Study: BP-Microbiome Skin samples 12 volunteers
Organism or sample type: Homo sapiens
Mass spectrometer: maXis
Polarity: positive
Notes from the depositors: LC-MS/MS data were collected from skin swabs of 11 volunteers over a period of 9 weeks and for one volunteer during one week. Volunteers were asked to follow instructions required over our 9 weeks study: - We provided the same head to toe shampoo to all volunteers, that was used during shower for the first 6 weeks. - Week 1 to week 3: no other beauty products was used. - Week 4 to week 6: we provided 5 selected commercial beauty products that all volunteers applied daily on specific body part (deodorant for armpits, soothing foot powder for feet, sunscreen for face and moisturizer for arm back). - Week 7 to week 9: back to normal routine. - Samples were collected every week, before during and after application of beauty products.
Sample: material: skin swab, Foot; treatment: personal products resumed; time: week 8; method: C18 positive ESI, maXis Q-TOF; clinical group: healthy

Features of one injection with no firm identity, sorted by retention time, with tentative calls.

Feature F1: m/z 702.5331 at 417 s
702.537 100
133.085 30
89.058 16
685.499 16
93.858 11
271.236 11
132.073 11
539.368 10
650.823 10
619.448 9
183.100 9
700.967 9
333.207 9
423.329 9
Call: Ion formula probably C35H76NO12+. This scan alone may not settle the call.

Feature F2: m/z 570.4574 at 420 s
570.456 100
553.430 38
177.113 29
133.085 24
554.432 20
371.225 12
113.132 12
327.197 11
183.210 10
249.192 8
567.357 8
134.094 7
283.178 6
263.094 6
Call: Ion formula probably C29H64NO9+. This scan alone may not settle the call. Estimated probability 0.82.
Annotated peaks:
- 570.456 = C29H64NO9+ (precursor)
- 553.430 = C29H61O9+ (NH3 lost)
- 371.225 = C16H35O9+ (C13H29N lost)
- 183.210 = C13H27+
- 177.113 = C8H17O4+
- 133.085 = C6H13O3+
- 113.132 = C8H17+

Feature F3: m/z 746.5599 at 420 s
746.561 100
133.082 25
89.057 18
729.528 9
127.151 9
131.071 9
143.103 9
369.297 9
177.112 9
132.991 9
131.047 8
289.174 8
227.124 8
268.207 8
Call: Ion formula probably C37H80NO13+. This scan alone may not settle the call.

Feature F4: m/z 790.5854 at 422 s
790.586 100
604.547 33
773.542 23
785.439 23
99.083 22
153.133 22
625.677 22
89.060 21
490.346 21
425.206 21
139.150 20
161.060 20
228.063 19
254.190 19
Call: Ion formula probably C39H84NO14+. This spectrum alone may not be enough to confirm it.

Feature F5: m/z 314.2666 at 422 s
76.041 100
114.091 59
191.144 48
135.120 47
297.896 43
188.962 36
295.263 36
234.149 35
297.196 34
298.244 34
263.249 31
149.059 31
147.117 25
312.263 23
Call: Ion formula probably C18H36NO3+. This scan alone may not settle the call. Much of the strong signal is not assigned to this ion.

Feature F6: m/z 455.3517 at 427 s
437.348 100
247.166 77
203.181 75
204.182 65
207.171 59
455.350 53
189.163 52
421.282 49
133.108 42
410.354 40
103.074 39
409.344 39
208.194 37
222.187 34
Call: Ion formula C30H47O3+; adduct and structure open. Much of the strong signal is not assigned to this ion.

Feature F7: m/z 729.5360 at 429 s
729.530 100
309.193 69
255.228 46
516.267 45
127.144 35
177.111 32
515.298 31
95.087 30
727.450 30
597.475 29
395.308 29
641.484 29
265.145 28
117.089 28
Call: Ion formula probably C37H77O13+. This ion alone may not settle the call.

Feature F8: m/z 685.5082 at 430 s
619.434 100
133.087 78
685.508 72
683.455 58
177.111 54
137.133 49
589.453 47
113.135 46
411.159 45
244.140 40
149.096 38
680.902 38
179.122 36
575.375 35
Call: Ion formula probably C35H73O12+. This ion alone may not settle the call. Much of the strong signal is not assigned to this ion.

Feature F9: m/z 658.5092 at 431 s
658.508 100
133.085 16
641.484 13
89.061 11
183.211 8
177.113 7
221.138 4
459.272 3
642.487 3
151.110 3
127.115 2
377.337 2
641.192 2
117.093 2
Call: Ion formula probably C33H72NO11+. Estimated probability 0.65.
Ranked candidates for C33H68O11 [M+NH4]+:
- C13-Alcohol-10-ethoxylate, CCCCCCCCCCCCCOCCOCCOCCOCCOCCOCCOCCOCCOCCOCCO 0.20
- other 0.80
Annotated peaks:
- 658.508 = C33H72NO11+ (precursor)
- 641.484 = C33H69O11+ (NH3 lost)
- 221.138 = C10H21O5+
- 183.211 = C13H27+
- 177.113 = C8H17O4+
- 133.085 = C6H13O3+
- 89.061 = C4H9O2+

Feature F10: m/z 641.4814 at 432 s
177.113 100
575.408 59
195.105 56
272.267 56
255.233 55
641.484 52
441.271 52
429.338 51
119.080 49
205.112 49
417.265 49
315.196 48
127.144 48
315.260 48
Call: Ion formula probably C33H69O11+. This scan alone may not settle the call. Much of the strong signal is not assigned to this ion.

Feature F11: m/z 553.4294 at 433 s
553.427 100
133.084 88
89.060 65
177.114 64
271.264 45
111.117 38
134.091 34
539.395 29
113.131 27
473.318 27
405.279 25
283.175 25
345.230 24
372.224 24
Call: Ion formula probably C29H61O9+. This scan alone may not settle the call. Much of the strong signal is not assigned to this ion.

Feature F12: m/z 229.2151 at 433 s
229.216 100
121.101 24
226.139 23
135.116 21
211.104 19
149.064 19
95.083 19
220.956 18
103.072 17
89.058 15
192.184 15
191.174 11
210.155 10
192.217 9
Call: Ion formula C14H29O2+; adduct and structure open. This scan alone may not settle the call.

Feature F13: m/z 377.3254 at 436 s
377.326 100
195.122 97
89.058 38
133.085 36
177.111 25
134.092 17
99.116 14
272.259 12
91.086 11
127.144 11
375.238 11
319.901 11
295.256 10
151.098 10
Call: Ion C21H45O5+, likely [M+H]+ of C21H44O5; structure open. This scan alone may not settle the call. Estimated probability 0.83.
Ranked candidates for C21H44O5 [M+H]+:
- 2-[2-[2-(2-tridecoxyethoxy)ethoxy]ethoxy]ethanol, CCCCCCCCCCCCCOCCOCCOCCOCCO 0.31
- 1-[2-[2-[2-(2-pentoxyethoxy)ethoxy]ethoxy]ethoxy]octane, CCCCCCCCOCCOCCOCCOCCOCCCCC 0.05
- 2-[2-[2-(2-tridecan-5-yloxyethoxy)ethoxy]ethoxy]ethanol, CCCCCCCCC(CCCC)OCCOCCOCCOCCO 0.05
- 2-[2-[2-(2-tridecan-6-yloxyethoxy)ethoxy]ethoxy]ethanol, CCCCCCCC(CCCCC)OCCOCCOCCOCCO 0.05
- 1-[2-[2-[2-(2-hexoxyethoxy)ethoxy]ethoxy]ethoxy]heptane, CCCCCCCOCCOCCOCCOCCOCCCCCC 0.04
- other 0.50
Annotated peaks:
- 377.326 = C21H45O5+ (precursor)
- 195.122 = C8H19O5+ (C13H26 lost)
- 99.116 = C7H15+

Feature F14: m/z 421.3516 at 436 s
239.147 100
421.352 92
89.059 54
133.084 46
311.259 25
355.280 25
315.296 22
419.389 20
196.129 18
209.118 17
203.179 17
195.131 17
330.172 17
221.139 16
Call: Ion formula C23H49O6+; adduct and structure open. This scan alone may not settle the call.

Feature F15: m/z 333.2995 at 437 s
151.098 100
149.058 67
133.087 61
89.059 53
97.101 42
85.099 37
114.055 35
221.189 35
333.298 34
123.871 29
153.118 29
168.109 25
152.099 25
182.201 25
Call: Ion C19H41O4+, likely [M+H]+ of C19H40O4; structure open. Much of the strong signal is not assigned to this ion.

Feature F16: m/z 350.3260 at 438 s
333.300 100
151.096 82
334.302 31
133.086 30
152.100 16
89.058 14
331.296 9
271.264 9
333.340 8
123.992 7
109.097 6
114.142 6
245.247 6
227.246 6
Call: Tentatively 2-[2-(2-tridecoxyethoxy)ethoxy]ethanol, CCCCCCCCCCCCCOCCOCCOCCO or a related isomer (C19H40O4, [M+NH4]+). This scan alone may not settle the call. Estimated probability 0.62.
Ranked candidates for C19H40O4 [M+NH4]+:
- 2-[2-(2-tridecoxyethoxy)ethoxy]ethanol, CCCCCCCCCCCCCOCCOCCOCCO 0.62
- other 0.38
Annotated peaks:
- 333.300 = C19H41O4+ (NH3 lost)
- 271.264 = C17H35O2+ (C2H9NO2 lost)
- 245.247 = C15H33O2+ (C4H11NO2 lost)
- 151.096 = C6H15O4+ (C13H29N lost)

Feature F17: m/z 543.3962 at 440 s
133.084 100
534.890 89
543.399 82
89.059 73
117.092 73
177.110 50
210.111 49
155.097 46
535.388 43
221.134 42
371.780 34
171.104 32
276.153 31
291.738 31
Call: Small ions: 117.092 C6H13O2+, 89.059 C4H9O2+. Commonly read as 89.059 (polyethylene glycol unit), though other structures fit. No formula scored well. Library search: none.

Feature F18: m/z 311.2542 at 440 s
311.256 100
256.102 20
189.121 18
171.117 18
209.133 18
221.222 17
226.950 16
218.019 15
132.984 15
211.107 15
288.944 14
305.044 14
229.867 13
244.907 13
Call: Ion formula C17H36NaO3+; adduct and structure open. This ion alone may not settle the call. Much of the strong signal is not assigned to this ion.

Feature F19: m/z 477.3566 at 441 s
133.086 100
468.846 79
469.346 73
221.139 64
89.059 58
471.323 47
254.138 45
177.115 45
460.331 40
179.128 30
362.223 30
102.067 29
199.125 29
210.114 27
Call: Ion formula probably C29H49O5+. This scan alone may not settle the call. Much of the strong signal is not assigned to this ion.

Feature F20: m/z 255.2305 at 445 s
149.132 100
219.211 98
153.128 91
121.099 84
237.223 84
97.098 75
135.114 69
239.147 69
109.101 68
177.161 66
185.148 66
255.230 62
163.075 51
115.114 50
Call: Ion formula C16H31O2+; adduct and structure open. Much of the strong signal is not assigned to this ion.

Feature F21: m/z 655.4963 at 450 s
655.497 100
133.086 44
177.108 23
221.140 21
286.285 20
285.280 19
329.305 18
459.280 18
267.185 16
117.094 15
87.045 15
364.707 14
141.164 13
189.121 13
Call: Ion formula probably C34H71O11+. This scan alone may not settle the call.

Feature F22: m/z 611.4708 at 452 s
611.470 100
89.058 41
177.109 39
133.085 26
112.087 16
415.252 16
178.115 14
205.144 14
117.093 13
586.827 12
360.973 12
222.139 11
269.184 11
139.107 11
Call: Ion formula probably C32H67O10+. This scan alone may not settle the call.

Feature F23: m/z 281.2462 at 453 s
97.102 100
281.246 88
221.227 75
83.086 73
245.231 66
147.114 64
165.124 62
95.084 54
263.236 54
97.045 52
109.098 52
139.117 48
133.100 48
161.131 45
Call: Ion formula probably C18H33O2+. Much of the strong signal is not assigned to this ion.

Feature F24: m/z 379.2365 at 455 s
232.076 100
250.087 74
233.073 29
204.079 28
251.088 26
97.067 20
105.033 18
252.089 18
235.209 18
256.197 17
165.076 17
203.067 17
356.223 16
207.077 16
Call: Ion formula probably C24H31N2O2+. Much of the strong signal is not assigned to this ion.

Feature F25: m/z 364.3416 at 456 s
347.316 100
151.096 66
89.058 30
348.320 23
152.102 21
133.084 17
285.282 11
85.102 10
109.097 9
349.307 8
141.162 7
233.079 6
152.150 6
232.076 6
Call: Ion formula probably C20H46NO4+. This scan alone may not settle the call. Estimated probability 0.72.
Ranked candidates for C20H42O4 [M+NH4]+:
- 2-[2-(2-tetradecoxyethoxy)ethoxy]ethanol, CCCCCCCCCCCCCCOCCOCCOCCO 0.24
- other 0.76
Annotated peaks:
- 347.316 = C20H43O4+ (NH3 lost)
- 151.096 = C6H15O4+
- 85.102 = C6H13+

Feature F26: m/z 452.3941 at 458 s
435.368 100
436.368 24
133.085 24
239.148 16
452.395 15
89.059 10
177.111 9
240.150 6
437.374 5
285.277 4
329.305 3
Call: Tentatively CCCCCCCCCCCCCCOCCOCCOCCOCCOCCO or a related isomer (C24H50O6, [M+NH4]+). Class: Organooxygen compounds. Estimated probability 0.64.
Ranked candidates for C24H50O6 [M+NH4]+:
- CCCCCCCCCCCCCCOCCOCCOCCOCCOCCO 0.64
- other 0.36
Annotated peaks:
- 452.395 = C24H54NO6+ (precursor)
- 435.368 = C24H51O6+ (NH3 lost)
- 239.148 = C10H23O6+

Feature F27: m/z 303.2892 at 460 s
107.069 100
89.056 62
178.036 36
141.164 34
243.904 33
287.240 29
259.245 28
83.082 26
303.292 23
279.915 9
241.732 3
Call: Ion formula C18H39O3+; adduct and structure open. This scan alone may not settle the call. Much of the strong signal is not assigned to this ion.

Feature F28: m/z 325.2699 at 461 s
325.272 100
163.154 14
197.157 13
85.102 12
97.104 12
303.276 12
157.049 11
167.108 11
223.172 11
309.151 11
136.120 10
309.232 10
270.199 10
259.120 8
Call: Ion formula probably C18H38NaO3+. This ion alone may not settle the call.

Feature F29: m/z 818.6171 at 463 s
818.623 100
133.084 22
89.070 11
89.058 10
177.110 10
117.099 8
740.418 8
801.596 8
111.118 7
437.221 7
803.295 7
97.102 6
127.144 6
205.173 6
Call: Small ions: 97.102 C7H13+, 89.070 C3H9N2O+. No formula scored well. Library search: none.
